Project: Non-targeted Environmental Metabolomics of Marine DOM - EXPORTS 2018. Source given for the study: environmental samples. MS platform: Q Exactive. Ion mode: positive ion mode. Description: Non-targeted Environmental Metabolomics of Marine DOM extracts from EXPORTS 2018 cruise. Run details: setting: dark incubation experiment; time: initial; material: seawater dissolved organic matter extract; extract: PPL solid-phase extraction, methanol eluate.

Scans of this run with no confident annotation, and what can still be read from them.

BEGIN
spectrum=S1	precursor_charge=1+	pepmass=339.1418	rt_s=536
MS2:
109.0650 (16) C7H9O+
109.1012 (15) C8H13+
121.1009 (15) C9H13+
123.0416 (43) C5H8NaO2+
123.0804 (26)
135.1171 (14) C10H15+
137.0574 (42) C6H10NaO2+
137.0961 (18) C9H13O+
193.0844 (14) C9H14NaO3+
209.0786 (97) C9H14NaO4+
235.1305 (26) C12H20NaO3+
265.1053 (24) C12H18NaO5+ loss of C3H6O2
321.1700 (15)
339.1410 (100) C15H24NaO7+ precursor
END
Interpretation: Best ion formula, uncertain: C15H24NaO7+. A better scan would help confirm this.

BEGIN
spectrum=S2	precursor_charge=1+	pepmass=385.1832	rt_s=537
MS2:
81.0701 (12) C6H9+
95.0858 (13) C7H11+
121.0629 (14) C6H10NaO+
123.0416 (100) C5H8NaO2+
123.0806 (19)
137.0571 (60) C6H10NaO2+
177.0892 (13) C9H14NaO2+
179.0682 (19) C8H12NaO3+
181.0836 (18) C8H14NaO3+
193.0845 (24) C9H14NaO3+
197.0784 (36) C8H14NaO4+
237.1102 (68) C11H18NaO4+
311.1458 (43) C14H24NaO6+ loss of C3H6O2
347.1830 (15)
END
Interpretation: Best ion formula, uncertain: C17H30NaO8+.

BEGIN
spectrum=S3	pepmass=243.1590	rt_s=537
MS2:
81.0700 (15) C6H9+
91.0542 (8) C7H7+
97.0648 (12) C6H9O+
105.0700 (13) C8H9+
119.0856 (13) C9H11+
121.1015 (10) C9H13+
123.1168 (14) C9H15+
133.1012 (8) C10H13+
147.1168 (69) C11H15+ loss of C2H8O4
157.1012 (12) C12H13+ loss of CH10O4
165.1274 (35) C11H17O+ loss of C2H6O3
175.1118 (20) C12H15O+ loss of CH8O3
193.1223 (13) C12H17O2+ loss of CH6O2
229.1435 (100) C12H21O4+ loss of CH2
END
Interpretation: A weak lead: FA 12:2;O2 methyl ester, C13H22O4, [M+H]+.

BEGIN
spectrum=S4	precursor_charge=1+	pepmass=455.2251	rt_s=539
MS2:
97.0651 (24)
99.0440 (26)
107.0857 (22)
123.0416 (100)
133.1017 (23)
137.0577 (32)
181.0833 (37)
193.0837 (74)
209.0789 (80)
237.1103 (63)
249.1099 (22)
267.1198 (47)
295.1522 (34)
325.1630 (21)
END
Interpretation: By mass alone: 133.1017 C10H13+, 107.0857 C8H11+, 99.0440 C5H7O2+, 97.0651 C6H9O+. Candidate ion formulas, none certain: C21H36NaO9+ (88% of fragment height).

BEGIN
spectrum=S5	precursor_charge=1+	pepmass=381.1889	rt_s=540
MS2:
81.0701 (8) C6H9+
95.0855 (9) C7H11+
97.0646 (8) C6H9O+
107.0857 (8) C8H11+
123.0415 (20) C5H8NaO2+
123.0803 (10)
133.1008 (8) C10H13+
137.0576 (8) C6H10NaO2+
193.0837 (31) C9H14NaO3+
195.0994 (10) C9H16NaO3+
209.0786 (41) C9H14NaO4+
223.0941 (9) C10H16NaO4+
237.1096 (15) C11H18NaO4+
381.1908 (100) C18H30NaO7+ precursor
END
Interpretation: Ion C18H30NaO7+, likely [M+Na]+ of C18H30O7; structure open. A better scan would help confirm this.

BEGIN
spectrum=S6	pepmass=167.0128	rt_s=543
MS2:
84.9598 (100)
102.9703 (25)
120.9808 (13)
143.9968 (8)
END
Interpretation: Likely inorganic or metal-containing ion.

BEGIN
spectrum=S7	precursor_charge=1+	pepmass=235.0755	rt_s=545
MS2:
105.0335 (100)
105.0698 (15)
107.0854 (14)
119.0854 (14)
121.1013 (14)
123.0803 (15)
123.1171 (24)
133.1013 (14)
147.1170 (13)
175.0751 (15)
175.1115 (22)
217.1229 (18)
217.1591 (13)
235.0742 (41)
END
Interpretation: Best ion formula, uncertain: C16H11O2+.

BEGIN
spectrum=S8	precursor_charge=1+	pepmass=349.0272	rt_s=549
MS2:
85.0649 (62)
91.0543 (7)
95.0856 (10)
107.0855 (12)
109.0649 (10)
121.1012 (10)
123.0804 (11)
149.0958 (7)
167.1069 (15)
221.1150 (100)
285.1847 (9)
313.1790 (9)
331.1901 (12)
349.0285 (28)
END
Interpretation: Best ion formula, uncertain: C14H16Cl3N2O2+. The call may need more than this one scan.

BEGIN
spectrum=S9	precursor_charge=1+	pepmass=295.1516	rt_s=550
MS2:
90.9766 (23)
105.0699 (15) C8H9+
107.0856 (34) C8H11+
109.0649 (16) C7H9O+
121.1013 (12) C9H13+
123.0418 (24) C5H8NaO2+
123.0804 (12)
131.0855 (29) C10H11+
149.0962 (33) C10H13O+
167.1067 (10) C10H15O2+
179.0679 (22) C8H12NaO3+
195.0992 (22) C9H16NaO3+
237.1098 (56) C11H18NaO4+ loss of C3H6O
295.1517 (100) C14H24NaO5+ precursor
END
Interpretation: Ion C14H24NaO5+, likely [M+Na]+ of C14H24O5; structure open. A better scan would help confirm this.

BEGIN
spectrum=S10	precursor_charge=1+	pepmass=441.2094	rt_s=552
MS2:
95.0854 (9) C7H11+
97.0648 (9) C6H9O+
121.0625 (8) C6H10NaO+
123.0417 (100) C5H8NaO2+
123.0804 (9)
137.0573 (35) C6H10NaO2+
179.0681 (19) C8H12NaO3+
181.0835 (14) C8H14NaO3+
193.0841 (15) C9H14NaO3+
197.0786 (15) C8H14NaO4+
237.1097 (30) C11H18NaO4+
251.1251 (22) C12H20NaO4+
253.1048 (10) C11H18NaO5+
311.1479 (17)
END
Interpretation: Ion C20H34NaO9+, likely [M+Na]+ of C20H34O9; structure open.

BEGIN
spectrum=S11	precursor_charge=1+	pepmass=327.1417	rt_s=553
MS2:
95.0856 (24) C7H11+
97.0648 (23) C6H9O+
109.0650 (23) C7H9O+
121.0627 (33) C6H10NaO+
123.0416 (100) C5H8NaO2+
123.0808 (33)
125.0209 (24) C4H6NaO3+
137.0574 (86) C6H10NaO2+
139.0741 (24)
179.0681 (20) C8H12NaO3+
197.0784 (78) C8H14NaO4+
237.1102 (19) C11H18NaO4+ loss of C3H6O3
253.1047 (26) C11H18NaO5+ loss of C3H6O2
289.1405 (70)
END
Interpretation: Best ion formula, uncertain: C14H24NaO7+.

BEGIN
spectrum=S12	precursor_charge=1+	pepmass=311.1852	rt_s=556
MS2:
111.0439 (4) C6H7O2+
123.0417 (7)
153.0547 (9) C8H9O3+
181.0493 (5) C9H9O4+
191.1065 (4) C12H15O2+
209.1172 (100) C12H17O3+
237.1120 (84) C13H17O4+ loss of C4H10O
255.1227 (16) C13H19O5+ loss of C4H8
293.1756 (8) C17H25O4+ loss of H2O
311.1850 (6) C17H27O5+ precursor
END
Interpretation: Ion C17H27O5+, likely [M+H]+ of C17H26O5; structure open.

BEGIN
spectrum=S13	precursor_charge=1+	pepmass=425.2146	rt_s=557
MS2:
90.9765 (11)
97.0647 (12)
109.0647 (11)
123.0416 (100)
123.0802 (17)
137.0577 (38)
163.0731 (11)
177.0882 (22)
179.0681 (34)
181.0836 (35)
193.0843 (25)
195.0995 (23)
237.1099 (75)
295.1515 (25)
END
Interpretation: By mass alone: 109.0647 C7H9O+, 97.0647 C6H9O+. Candidate ion formulas, none certain: C20H34NaO8+ (91% of fragment height).

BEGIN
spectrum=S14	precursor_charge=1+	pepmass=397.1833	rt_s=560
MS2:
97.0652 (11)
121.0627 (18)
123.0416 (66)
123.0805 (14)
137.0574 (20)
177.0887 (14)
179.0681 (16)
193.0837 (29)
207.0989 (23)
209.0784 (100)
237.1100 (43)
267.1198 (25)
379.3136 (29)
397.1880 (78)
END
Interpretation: By mass alone: 97.0652 C6H9O+. Candidate ion formulas, none certain: C18H30NaO8+ (87% of fragment height).

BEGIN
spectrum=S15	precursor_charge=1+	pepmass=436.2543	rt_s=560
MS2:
81.0700 (11) C6H9+
85.0650 (11) C5H9O+
93.0700 (13) C7H9+
95.0491 (14) C6H7O+
95.0856 (15) C7H11+
97.0648 (75) C6H9O+
99.0441 (100) C5H7O2+
101.0598 (28) C5H9O2+
109.1011 (12) C8H13+
111.0805 (25) C7H11O+
113.0596 (42) C6H9O2+
115.0753 (13) C6H11O2+
123.0804 (35)
157.0858 (14) C8H13O3+
END
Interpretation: Ion C20H38NO9+, likely [M+NH4]+ of C20H34O9; structure open.
